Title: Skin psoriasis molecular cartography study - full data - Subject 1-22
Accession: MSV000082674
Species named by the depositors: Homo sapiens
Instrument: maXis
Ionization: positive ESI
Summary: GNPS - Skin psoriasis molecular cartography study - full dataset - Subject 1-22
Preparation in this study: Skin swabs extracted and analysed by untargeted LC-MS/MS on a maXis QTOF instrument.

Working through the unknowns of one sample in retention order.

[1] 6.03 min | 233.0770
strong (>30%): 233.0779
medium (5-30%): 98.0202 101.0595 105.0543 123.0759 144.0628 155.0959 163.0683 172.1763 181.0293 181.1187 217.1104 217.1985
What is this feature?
Tentative composition C11H14NaO4+. A better scan would help confirm this.

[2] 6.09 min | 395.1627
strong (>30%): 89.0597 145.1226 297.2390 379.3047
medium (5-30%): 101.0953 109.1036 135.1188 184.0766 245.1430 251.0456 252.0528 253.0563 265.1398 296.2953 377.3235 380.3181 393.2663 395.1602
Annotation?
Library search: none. No formula scored well. Small ions: 89.0597 C4H9O2+. Often a marker: 89.0597 (polyethylene glycol unit); isomers are possible.

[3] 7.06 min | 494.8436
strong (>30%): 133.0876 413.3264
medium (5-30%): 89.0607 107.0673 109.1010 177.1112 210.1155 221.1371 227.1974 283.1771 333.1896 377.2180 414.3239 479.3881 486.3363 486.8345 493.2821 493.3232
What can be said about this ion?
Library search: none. No formula scored well. Small ions: 109.1010 C8H13+, 89.0607 C4H9O2+. Often a marker: 89.0607 (polyethylene glycol unit); isomers are possible.

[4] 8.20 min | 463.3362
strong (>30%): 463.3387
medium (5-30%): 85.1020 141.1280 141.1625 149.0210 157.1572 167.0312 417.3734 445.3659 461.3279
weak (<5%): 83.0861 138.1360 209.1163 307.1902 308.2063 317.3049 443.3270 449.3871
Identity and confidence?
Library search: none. No formula scored well. Small ions: 141.1625 C10H21+, 141.1280 C9H17O+, 85.1020 C6H13+, 83.0861 C6H11+.

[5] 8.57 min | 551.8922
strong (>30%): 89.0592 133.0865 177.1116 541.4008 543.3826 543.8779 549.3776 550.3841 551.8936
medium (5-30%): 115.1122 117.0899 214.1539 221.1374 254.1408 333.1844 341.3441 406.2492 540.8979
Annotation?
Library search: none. No formula scored well. Small ions: 133.0865 C6H13O3+, 89.0592 C4H9O2+. Often a marker: 133.0865 (polyethylene glycol unit), 89.0592 (polyethylene glycol unit); isomers are possible.
